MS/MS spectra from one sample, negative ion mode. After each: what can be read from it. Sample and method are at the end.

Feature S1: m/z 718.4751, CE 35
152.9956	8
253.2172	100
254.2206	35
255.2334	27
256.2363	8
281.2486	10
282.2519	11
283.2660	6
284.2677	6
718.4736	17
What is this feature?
Ion formula probably C38H70O10P-. Retention time: 10.6 min.

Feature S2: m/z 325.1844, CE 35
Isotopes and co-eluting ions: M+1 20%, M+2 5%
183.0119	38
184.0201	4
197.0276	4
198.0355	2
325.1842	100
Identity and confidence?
Tentatively 4-dodecan-6-ylbenzenesulfonic acid, CCCCCCC(CCCCC)c1ccc(S(=O)(=O)O)cc1 or a related isomer (C18H30O3S, [M-H]-). Class: Benzene and substituted derivatives. Retention time: 10.6 min.
Ranked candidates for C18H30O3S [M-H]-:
- 0.30 4-dodecan-3-ylbenzenesulfonic acid, CCCCCCCCCC(CC)c1ccc(S(=O)(=O)O)cc1
- 0.09 4-dodecan-2-ylbenzenesulfonic acid, CCCCCCCCCCC(C)c1ccc(S(=O)(=O)O)cc1
- 0.03 4-dodecan-6-ylbenzenesulfonic acid, CCCCCCC(CCCCC)c1ccc(S(=O)(=O)O)cc1
- 0.03 4-(4,6,8-trimethylnonan-3-yl)benzenesulfonic acid, CCC(c1ccc(S(=O)(=O)O)cc1)C(C)CC(C)CC(C)C
- 0.55 none of these
Annotated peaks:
- 183.0119 = C8H7O3S-
- 184.0201 = C8H8O3S-•
- 197.0276 = C9H9O3S-
- 325.1842 = precursor

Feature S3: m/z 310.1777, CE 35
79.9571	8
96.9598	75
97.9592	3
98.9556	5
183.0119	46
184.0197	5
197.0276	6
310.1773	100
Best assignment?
Likely C12-ae1s (tentative), CCCCCCCCCCCCOCCOS(=O)(=O)O or a close isomer (C14H30O5S, [M-H]-). What was isolated is the M+1 isotope of that ion. Retention time: 10.6 min.

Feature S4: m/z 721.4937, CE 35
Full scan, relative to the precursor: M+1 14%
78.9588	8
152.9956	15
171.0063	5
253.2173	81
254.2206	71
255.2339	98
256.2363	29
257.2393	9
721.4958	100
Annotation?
Ion formula C38H72O10P-; adduct and structure open. What was isolated is the M+2 isotope of that ion. Retention time: 10.6 min.

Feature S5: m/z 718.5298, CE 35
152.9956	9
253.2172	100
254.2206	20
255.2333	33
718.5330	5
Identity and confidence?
Likely the lipid PE 34:1 (C39H76NO8P, [M-H]-). What was isolated is the M+2 isotope of that ion. The spectrum may be mixed. Retention time: 10.6 min.

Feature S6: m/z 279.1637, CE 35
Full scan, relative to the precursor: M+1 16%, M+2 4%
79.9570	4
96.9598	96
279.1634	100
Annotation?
Likely formula C13H28O4S ([M-H]-, ion C13H27O4S-). Retention time: 10.6 min.
Ranked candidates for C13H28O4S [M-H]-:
- 0.13 tridecyl hydrogen sulfate, CCCCCCCCCCCCCOS(=O)(=O)O
- 0.03 tridecan-7-yl hydrogen sulfate, CCCCCCC(CCCCCC)OS(=O)(=O)O
- 0.03 10-methyldodecyl hydrogen sulfate, CCC(C)CCCCCCCCCOS(=O)(=O)O
- 0.81 none of these
Annotated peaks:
- 96.9598 = HO4S-
- 279.1634 = precursor

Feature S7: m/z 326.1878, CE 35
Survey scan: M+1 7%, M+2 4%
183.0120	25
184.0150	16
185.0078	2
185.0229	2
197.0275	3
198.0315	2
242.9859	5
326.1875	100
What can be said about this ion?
Likely formula C18H30O3S ([M-H]-, ion C18H29O3S-). Class: Benzene and substituted derivatives. What was isolated is the M+1 isotope of that ion. Retention time: 10.6 min.

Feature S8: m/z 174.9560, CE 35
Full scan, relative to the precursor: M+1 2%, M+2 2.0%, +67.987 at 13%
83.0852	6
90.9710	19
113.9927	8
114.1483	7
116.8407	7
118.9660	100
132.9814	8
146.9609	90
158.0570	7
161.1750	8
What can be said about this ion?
Likely calcium adduct ion: CaC3H3O6-. Retention time: 10.6 min.

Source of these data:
Source: Vibrio cholerae
Instrument: Thermo Fusion Orbitrap
Strain: N16961 background
Method: rp neg
Material: bacterial cells
This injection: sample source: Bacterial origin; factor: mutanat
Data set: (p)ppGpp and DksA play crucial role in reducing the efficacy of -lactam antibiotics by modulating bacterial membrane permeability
